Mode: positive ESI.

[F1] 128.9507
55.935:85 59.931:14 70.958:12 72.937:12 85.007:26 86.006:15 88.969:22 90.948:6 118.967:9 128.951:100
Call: Likely inorganic or metal-containing ion. Estimated probability 0.80. tR 7.1 min.

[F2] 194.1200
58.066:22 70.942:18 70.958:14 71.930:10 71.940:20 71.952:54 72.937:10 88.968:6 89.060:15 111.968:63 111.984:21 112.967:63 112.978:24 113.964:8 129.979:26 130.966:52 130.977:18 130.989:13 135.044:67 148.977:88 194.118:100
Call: Ion C11H16NO2+, likely [M+H]+ of C11H15NO2; structure open. Much of the strong signal is not assigned to this ion. tR 7.0 min.

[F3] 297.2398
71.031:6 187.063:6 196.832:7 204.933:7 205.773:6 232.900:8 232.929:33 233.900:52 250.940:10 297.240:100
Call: Likely inorganic or metal-containing ion. A better scan would help confirm this. Estimated probability 0.78. tR 7.0 min.

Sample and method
Sample origin: Mus musculus
Acquired on: Q Exactive
This injection: sex: female; extract: methanol-water (1:1); material: bladder; method: C18 reverse phase, positive ESI, Q Exactive
Title: ABX 3D Mouse Plates 17-21
